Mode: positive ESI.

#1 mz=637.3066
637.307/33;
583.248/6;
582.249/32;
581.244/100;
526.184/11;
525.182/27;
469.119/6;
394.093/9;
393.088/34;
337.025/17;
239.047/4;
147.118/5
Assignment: Ion formula probably C33H51O8P2+. Confidence 0.58. RT = 8.8 min.
Chance of each structure for C33H50O8P2 [M+H]+: CC(C)(C)c1ccc(OP2(=O)OCC3(CO2)COP(=O)(Oc2ccc(C(C)(C)C)cc2C(C)(C)C)OC3)c(C(C)(C)C)c1 47%; not listed 53%
Fragment ions: 637.307: precursor; 581.244: C29H43O8P2+ (loss of C4H8); 525.182: C25H35O8P2+; 469.119: C21H27O8P2+; 393.088: C15H23O8P2+; 337.025: C11H15O8P2+; 239.047: C11H12O4P+; 147.118: C11H15+

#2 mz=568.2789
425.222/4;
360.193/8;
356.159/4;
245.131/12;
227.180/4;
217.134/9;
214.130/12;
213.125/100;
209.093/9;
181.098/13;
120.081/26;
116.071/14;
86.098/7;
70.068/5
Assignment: Likely formula C29H37N5O7 ([M+H]+, ion C29H38N5O7+). Confidence 0.74. RT = 4.1 min.
Chance of each structure for C29H37N5O7 [M+H]+: O=C1CCC(C(=O)N2CCCC2C(=O)NC(Cc2ccccc2)C(=O)N2CCCC2C(=O)N2CCCC2C(=O)O)N1 (in silico) 19%; not listed 81%
Fragment ions: 360.193: C19H26N3O4+; 227.180: C17H23+; 217.134: C13H17N2O+; 213.125: C10H17N2O3+; 209.093: C10H13N2O3+; 181.098: C9H13N2O2+; 120.081: C8H10N+; 116.071: C5H10NO2+; 86.098: C5H12N+

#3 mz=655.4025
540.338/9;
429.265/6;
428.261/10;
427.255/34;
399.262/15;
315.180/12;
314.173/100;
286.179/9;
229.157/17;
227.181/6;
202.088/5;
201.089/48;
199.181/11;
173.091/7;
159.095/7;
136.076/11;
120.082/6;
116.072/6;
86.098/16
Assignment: Small ions: 136.076 C8H10NO+, 120.082 C8H10N+. No formula scored well. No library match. RT = 4.3 min

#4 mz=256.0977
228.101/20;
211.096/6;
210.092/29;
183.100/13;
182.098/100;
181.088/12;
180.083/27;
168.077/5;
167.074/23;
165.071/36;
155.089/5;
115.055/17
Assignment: Ion formula probably C15H14NO3+. A better scan would help confirm this. Confidence 0.87. RT = 4.5 min.
Chance of each structure for C15H13NO3 [M+H]+: O=Cc1ccc2n1C(Cc1ccccc1)C(=O)OC2 25%; not listed 75%
Fragment ions: 210.092: C14H12NO+ (loss of CH2O2); 182.098: C13H12N+ (loss of C2H2O3); 167.074: C12H9N+•; 165.071: C13H9+ (loss of C2H5NO3); 115.055: C9H7+

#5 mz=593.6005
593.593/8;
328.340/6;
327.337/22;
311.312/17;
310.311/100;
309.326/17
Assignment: [M+H]+ of C38H76N2O2; probably CCCCCCCCCCCCCCCCCC(=O)NCCNC(=O)CCCCCCCCCCCCCCCCC or a near isomer. Class: Fatty Acyls. Confidence 0.75. RT = 12.0 min.
Chance of each structure for C38H76N2O2 [M+H]+: CCCCCCCCCCCCCCCCCC(=O)NCCNC(=O)CCCCCCCCCCCCCCCCC 75%; not listed 25%
Fragment ions: 593.593: precursor; 327.337: C20H43N2O+; 310.311: C20H40NO+; 309.326: C20H41N2+

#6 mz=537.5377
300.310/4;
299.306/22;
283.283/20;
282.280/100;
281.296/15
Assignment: [M+H]+ of C34H68N2O2; a weak lead is N-[2-(hexadecanoylamino)ethyl]hexadecanamide, CCCCCCCCCCCCCCCC(=O)NCCNC(=O)CCCCCCCCCCCCCCC or something close to it. Class: Fatty Acyls. Confidence 0.68. RT = 12.0 min.
Chance of each structure for C34H68N2O2 [M+H]+: N-[2-(hexadecanoylamino)ethyl]hexadecanamide, CCCCCCCCCCCCCCCC(=O)NCCNC(=O)CCCCCCCCCCCCCCC 68%; not listed 32%
Fragment ions: 299.306: C18H39N2O+; 282.280: C18H36NO+; 281.296: C18H37N2+

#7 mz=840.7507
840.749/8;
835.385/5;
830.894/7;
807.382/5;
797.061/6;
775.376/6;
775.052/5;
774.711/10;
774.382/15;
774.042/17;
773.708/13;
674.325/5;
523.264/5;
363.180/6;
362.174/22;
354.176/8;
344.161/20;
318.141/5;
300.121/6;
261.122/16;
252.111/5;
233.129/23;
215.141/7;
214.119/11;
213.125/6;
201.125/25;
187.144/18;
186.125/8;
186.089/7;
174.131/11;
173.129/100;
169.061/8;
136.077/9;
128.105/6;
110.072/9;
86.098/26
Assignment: Small ions: 173.129 C8H17N2O2+, 169.061 C7H9N2O3+, 136.077 C8H10NO+, 110.072 C5H8N3+. No formula scored well. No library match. RT = 4.2 min

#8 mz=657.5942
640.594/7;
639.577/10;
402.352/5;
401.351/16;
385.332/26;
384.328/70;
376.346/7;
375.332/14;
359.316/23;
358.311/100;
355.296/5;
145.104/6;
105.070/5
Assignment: Ion formula probably C42H77N2O3+. Confidence 0.61. RT = 10.5 min.
Fragment ions: 384.328: C26H42NO+; 358.311: C24H40NO+; 355.296: C20H39N2O3+; 105.070: C8H9+

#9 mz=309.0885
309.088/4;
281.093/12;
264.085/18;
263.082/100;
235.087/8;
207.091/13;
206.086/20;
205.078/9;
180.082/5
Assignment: [M+H]+ of C17H12N2O4, probably Flazin, O=C(O)c1cc2c([nH]c3ccccc32)c(-c2ccc(CO)o2)n1. Confidence 0.81. RT = 4.6 min.
Chance of each structure for C17H12N2O4 [M+H]+: Flazin, O=C(O)c1cc2c([nH]c3ccccc32)c(-c2ccc(CO)o2)n1 81%; not listed 19%
Fragment ions: 309.088: precursor; 281.093: C16H13N2O3+ (loss of CO); 263.082: C16H11N2O2+ (loss of CH2O2); 235.087: C15H11N2O+ (loss of C2H2O3); 207.091: C14H11N2+; 180.082: C13H10N+

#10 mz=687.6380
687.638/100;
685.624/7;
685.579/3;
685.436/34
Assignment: Ion formula C42H84N2NaO3+; adduct and structure open. This ion alone may not settle the call. RT = 11.3 min

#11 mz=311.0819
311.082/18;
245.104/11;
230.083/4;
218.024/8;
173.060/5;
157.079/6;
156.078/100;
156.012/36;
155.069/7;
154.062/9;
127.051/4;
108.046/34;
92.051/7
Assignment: [M+H]+ of C12H14N4O4S, probably Sulfadimethoxine, COc1cc(NS(=O)(=O)c2ccc(N)cc2)nc(OC)n1. Confidence 0.79. RT = 4.3 min.
Chance of each structure for C12H14N4O4S [M+H]+: Sulfadimethoxine, COc1cc(NS(=O)(=O)c2ccc(N)cc2)nc(OC)n1 79%; sulphamoprine, COc1cc(OC)nc(NS(=O)(=O)c2ccc(N)cc2)n1 9%; Sulfadoxine, COc1ncnc(NS(=O)(=O)c2ccc(N)cc2)c1OC 5%; not listed 7%
Fragment ions: 311.082: precursor; 245.104: C12H13N4O2+ (loss of H2O2S); 218.024: C6H8N3O4S+ (piece *S(=O)(=O)Nc1cc(OC)nc(OC)n1); 156.078: C6H10N3O2+ (piece *Nc1cc(OC)nc(OC)n1); 156.012: C6H6NO2S+ (piece *S(=O)(=O)c1ccc(N)cc1); 154.062: C6H8N3O2+ (piece *Nc1cc(OC)nc(OC)n1); 127.051: C5H7N2O2+; 108.046: C6H6NO+

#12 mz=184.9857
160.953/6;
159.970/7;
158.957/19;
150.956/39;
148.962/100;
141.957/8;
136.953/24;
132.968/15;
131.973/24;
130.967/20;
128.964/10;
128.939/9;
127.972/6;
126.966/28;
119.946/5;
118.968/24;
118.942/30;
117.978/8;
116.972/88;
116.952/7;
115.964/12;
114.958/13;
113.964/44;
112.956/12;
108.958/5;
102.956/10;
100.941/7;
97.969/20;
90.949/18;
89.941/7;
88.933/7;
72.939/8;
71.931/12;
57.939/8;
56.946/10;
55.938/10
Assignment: Reads as inorganic or metal-containing ion. Confidence 0.80. RT = 13.3 min

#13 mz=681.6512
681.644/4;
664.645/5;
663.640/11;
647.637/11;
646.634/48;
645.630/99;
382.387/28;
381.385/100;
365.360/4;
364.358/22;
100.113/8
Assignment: [M+H]+ of C42H84N2O4; a weak lead is CCCCCCC(O)CCCCCCCCCCC(=O)NCCCCCCNC(=O)CCCCCCCCCCC(O)CCCCCC or something close to it. Confidence 0.51. RT = 9.6 min.
Chance of each structure for C42H84N2O4 [M+H]+: CCCCCCC(O)CCCCCCCCCCC(=O)NCCCCCCNC(=O)CCCCCCCCCCC(O)CCCCCC 51%; CCCCCCCCC(O)CCCCCCCCC(=O)NCCCCCCNC(=O)CCCCCCCCC(O)CCCCCCCC 4%; not listed 45%
Fragment ions: 663.640: C42H83N2O3+ (loss of H2O); 645.630: C42H81N2O2+ (loss of 2 H2O); 381.385: C24H49N2O+; 364.358: C24H46NO+; 100.113: C6H14N+

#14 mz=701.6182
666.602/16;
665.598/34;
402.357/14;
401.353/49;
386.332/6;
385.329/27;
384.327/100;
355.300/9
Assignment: Ion formula probably C44H81N2O4+. Class: Fatty Acyls. Confidence 0.67. RT = 9.6 min.
Chance of each structure for C44H80N2O4 [M+H]+: CCCCCCC(O)CCCCCCCCCCC(=O)NCc1cccc(CNC(=O)CCCCCCCCCCC(O)CCCCCC)c1 28%; CCCCCCC(O)CCCCCCCCCCC(=O)NCc1ccc(CNC(=O)CCCCCCCCCCC(O)CCCCCC)cc1 17%; CCCCCCCC(O)CCCCCCCCCC(=O)NCc1cccc(CNC(=O)CCCCCCCCCC(O)CCCCCCC)c1 3%; not listed 52%
Fragment ions: 665.598: C44H77N2O2+ (loss of 2 H2O); 401.353: C26H45N2O+; 384.327: C26H42NO+; 355.300: C25H39O+

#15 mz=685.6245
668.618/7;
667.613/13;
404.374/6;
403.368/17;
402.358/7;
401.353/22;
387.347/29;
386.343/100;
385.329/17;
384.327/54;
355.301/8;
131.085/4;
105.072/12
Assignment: Ion formula probably C44H81N2O3+. Confidence 0.59. RT = 11.1 min.
Chance of each structure for C44H80N2O3 [M+H]+: CCCCCCCCCCCCCCCCCC(=O)NCc1cccc(CNC(=O)CCCCCCCCCCC(O)CCCCCC)c1 26%; not listed 74%
Fragment ions: 667.613: C44H79N2O2+ (loss of H2O); 403.368: C26H47N2O+; 401.353: C26H45N2O+; 386.343: C26H44NO+; 384.327: C26H42NO+; 355.301: C25H39O+; 131.085: C10H11+

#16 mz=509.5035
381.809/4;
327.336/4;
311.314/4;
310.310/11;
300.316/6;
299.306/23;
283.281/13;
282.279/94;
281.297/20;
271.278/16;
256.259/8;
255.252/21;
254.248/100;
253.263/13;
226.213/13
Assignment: [M+H]+ of C32H64N2O2; a weak lead is N-[2-(tetradecanoylamino)ethyl]hexadecanamide, CCCCCCCCCCCCCCCC(=O)NCCNC(=O)CCCCCCCCCCCCC or something close to it. RT = 11.1 min

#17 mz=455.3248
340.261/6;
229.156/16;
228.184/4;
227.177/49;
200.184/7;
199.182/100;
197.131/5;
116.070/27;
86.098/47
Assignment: Likely formula C23H42N4O5 ([M+H]+, ion C23H43N4O5+). Class: Polypeptides. A better scan would help confirm this. Confidence 0.90. RT = 4.2 min.
Fragment ions: 340.261: C18H34N3O3+; 229.156: C11H21N2O3+; 199.182: C11H23N2O+; 116.070: C5H10NO2+

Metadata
Source given for the study: food metagenome
Instrument: maXis
Extract: ethanol
Method: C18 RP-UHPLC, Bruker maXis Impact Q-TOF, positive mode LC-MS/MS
Material: food and beverage
Data set: Global Foodomics dataset 3500
